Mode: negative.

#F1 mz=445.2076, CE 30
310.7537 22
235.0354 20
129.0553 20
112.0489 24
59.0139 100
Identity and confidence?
Best ion formula, uncertain: C21H33O10-. The spectrum may be mixed. tR 16.4 min.
Peak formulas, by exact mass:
  129.0553: C6H9O3-
  59.0139: C2H3O2-

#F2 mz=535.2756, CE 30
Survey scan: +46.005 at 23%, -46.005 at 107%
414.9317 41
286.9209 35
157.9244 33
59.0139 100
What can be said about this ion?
Best ion formula, uncertain: C25H43O12-. Another ion of the same compound would help confirm this. Much of the strong signal is not assigned to this ion. tR 16.4 min.

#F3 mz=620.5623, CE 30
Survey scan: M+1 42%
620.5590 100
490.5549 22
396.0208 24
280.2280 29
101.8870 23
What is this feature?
Best ion formula, uncertain: C39H74NO4-. This scan alone may not settle the call. tR 16.4 min.

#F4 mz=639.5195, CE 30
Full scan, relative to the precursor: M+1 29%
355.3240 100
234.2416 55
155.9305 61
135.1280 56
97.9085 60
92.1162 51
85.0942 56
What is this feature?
Best ion formula, uncertain: C38H71O7-. This scan alone may not settle the call. Much of the strong signal is not assigned to this ion. tR 16.4 min.

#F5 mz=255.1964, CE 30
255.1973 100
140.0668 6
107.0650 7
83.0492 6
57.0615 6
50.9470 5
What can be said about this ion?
Best ion formula, uncertain: C15H27O3-. This scan alone may not settle the call. The spectrum may be mixed. tR 16.4 min.

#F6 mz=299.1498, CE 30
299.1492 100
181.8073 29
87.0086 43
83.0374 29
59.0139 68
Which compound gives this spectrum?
Best ion formula, uncertain: C15H23O6-. The spectrum may be mixed. tR 16.4 min.
Peak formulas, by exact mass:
  299.1492: C15H23O6- precursor
  87.0086: C3H3O3-
  59.0139: C2H3O2-

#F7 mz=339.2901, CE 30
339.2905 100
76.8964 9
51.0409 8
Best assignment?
Best ion formula, uncertain: C21H39O3-. This scan alone may not settle the call. The spectrum may be mixed. tR 16.4 min.

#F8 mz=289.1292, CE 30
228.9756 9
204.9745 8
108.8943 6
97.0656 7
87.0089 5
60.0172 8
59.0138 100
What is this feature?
Best ion formula, uncertain: C13H21O7-. This scan alone may not settle the call. The spectrum may be mixed. tR 16.4 min.
Peak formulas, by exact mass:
  97.0656: C6H9O-
  87.0089: C3H3O3-
  59.0138: C2H3O2-

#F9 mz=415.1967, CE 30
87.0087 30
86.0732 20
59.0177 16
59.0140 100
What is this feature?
Ion formula C20H31O9-; adduct and structure open. This scan alone may not settle the call. The spectrum may be mixed. tR 16.4 min.
Peak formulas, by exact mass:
  87.0087: C3H3O3-
  59.0140: C2H3O2-

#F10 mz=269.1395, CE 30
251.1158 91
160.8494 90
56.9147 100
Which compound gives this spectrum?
Best ion formula, uncertain: C14H21O5-. This scan alone may not settle the call. The spectrum may be mixed. tR 16.4 min.

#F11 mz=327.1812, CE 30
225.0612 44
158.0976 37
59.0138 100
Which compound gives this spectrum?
Best ion formula, uncertain: C17H27O6-. The spectrum may be mixed. tR 16.4 min.
Peak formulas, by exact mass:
  59.0138: C2H3O2-

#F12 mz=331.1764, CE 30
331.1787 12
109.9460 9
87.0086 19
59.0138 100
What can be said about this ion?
Ion formula C16H27O7-; adduct and structure open. This scan alone may not settle the call. The spectrum may be mixed. tR 16.4 min.
Peak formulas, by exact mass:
  331.1787: C16H27O7- precursor
  87.0086: C3H3O3-
  59.0138: C2H3O2-

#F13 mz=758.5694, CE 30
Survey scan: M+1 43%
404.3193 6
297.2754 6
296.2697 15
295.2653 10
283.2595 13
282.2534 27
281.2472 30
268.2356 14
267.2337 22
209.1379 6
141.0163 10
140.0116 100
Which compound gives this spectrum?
Probably PE 37:1, C42H82NO8P, as [M-H]-. tR 16.4 min.
Peak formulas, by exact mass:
  267.2337: C17H31O2-
  140.0116: C2H7NO4P-

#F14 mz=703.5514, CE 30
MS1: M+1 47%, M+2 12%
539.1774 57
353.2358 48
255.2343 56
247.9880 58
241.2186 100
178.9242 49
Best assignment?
Best ion formula, uncertain: C43H75O7-. This scan alone may not settle the call. tR 16.4 min.

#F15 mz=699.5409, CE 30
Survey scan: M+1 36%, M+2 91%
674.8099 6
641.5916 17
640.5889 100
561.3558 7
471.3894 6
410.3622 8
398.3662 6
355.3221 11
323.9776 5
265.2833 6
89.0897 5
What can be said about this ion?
Best ion formula, uncertain: C40H75O9-. This scan alone may not settle the call. Much of the strong signal is not assigned to this ion. tR 16.4 min.

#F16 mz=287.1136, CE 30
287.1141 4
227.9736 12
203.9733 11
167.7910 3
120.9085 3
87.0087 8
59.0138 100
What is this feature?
Best ion formula, uncertain: C13H19O7-. The spectrum may be mixed. tR 16.4 min.
Peak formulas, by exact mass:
  287.1141: C13H19O7- precursor
  87.0087: C3H3O3-
  59.0138: C2H3O2-

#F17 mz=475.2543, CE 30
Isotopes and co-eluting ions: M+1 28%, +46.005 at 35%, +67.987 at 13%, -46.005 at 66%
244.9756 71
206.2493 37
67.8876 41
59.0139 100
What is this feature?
Best ion formula, uncertain: C23H39O10-. Another ion of the same compound would help confirm this. tR 16.5 min.

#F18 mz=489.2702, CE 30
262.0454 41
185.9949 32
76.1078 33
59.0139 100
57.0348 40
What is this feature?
Best ion formula, uncertain: C24H41O10-. This scan alone may not settle the call. The spectrum may be mixed. tR 16.5 min.
Peak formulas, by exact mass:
  59.0139: C2H3O2-
  57.0348: C3H5O-

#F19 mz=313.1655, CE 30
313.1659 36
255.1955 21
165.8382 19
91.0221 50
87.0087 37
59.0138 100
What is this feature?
Best ion formula, uncertain: C16H25O6-. This scan alone may not settle the call. The spectrum may be mixed. tR 16.5 min.
Peak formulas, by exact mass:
  313.1659: C16H25O6- precursor
  87.0087: C3H3O3-
  59.0138: C2H3O2-

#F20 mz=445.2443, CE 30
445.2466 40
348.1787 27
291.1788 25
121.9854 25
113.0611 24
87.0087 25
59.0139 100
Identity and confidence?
Best ion formula, uncertain: C22H37O9-. The spectrum may be mixed. tR 16.5 min.
Peak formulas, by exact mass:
  445.2466: C22H37O9- precursor
  113.0611: C6H9O2-
  87.0087: C3H3O3-
  59.0139: C2H3O2-

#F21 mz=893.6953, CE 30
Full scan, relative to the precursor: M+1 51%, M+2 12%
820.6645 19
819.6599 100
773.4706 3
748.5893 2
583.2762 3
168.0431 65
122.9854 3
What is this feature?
Tentatively the lipid SM 41:0;O4 (C46H95N2O8P, [M+CH3COO]-). tR 16.5 min.
Peak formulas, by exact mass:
  819.6599: C45H92N2O8P- (loss of C3H6O2)
  168.0431: C4H11NO4P-

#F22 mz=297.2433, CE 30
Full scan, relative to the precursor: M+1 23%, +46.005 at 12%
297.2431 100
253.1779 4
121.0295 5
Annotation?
Best ion formula, uncertain: C18H33O3-. This scan alone may not settle the call. tR 16.5 min.

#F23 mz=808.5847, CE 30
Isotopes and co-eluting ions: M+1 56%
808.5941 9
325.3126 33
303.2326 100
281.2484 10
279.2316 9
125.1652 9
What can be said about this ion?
Ion formula C46H83NO8P-; adduct and structure open. tR 16.5 min.
Peak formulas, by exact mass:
  808.5941: C46H83NO8P- precursor
  303.2326: C20H31O2-
  281.2484: C18H33O2-

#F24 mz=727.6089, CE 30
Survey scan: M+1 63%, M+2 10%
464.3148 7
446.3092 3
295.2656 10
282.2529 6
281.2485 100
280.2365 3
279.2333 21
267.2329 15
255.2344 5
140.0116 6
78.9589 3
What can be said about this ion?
Tentative formulas, best first: C43H83O8- 0.85. If C43H83O8-: main product ions: 281.2485 C18H33O2-, 279.2333 C18H31O2-, 267.2329 C17H31O2-. tR 16.5 min.

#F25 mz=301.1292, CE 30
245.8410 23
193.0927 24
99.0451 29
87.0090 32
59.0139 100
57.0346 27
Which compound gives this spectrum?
Best ion formula, uncertain: C14H21O7-. The spectrum may be mixed. tR 16.5 min.
Peak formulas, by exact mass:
  99.0451: C5H7O2-
  87.0090: C3H3O3-
  59.0139: C2H3O2-
  57.0346: C3H5O-

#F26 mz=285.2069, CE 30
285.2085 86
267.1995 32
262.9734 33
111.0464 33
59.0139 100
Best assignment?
C16H29O4-; most likely C16H30O4 as [M-H]-. No structure assigned. The spectrum may be mixed. tR 16.5 min.
Peak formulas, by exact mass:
  285.2085: C16H29O4- precursor
  59.0139: C2H3O2-

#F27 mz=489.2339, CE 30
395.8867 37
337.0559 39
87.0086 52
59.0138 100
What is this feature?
Best ion formula, uncertain: C23H37O11-. This scan alone may not settle the call. The spectrum may be mixed. tR 16.5 min.
Peak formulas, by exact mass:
  87.0086: C3H3O3-
  59.0138: C2H3O2-

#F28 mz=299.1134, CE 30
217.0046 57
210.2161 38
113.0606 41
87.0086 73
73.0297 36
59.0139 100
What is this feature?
Best ion formula, uncertain: C14H19O7-. The spectrum may be mixed. tR 16.5 min.
Peak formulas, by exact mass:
  113.0606: C6H9O2-
  87.0086: C3H3O3-
  73.0297: C3H5O2-
  59.0139: C2H3O2-

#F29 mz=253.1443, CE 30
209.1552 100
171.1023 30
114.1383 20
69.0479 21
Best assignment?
C14H21O4-; most likely C14H22O4 as [M-H]-. No structure assigned. The spectrum may be mixed. tR 16.5 min.
Candidates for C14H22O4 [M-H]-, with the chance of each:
  C=C1C(=O)OC(CCCCCCCC)C1C(=O)O: 0.26
  4-methyl-2-octyl-5-oxo-2H-furan-3-carboxylic acid, CCCCCCCCC1OC(=O)C(C)=C1C(=O)O: 0.05
  not listed: 0.69
Peak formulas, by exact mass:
  209.1552: C13H21O2- (loss of CO2)
  171.1023: C9H15O3- (loss of C5H6O)

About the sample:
Organism or sample type: Caenorhabditis elegans
Mass spectrometer: Thermo Orbitrap ID-X Tribrid
This injection: time: day 1 adult; material: whole worms (day 1 adults); medium: NGM plates with OP50, 51 mM NaCl; method: negative mode lipidomics, C18; genotype: wild type; sample source: C.Elegans tissue
Title: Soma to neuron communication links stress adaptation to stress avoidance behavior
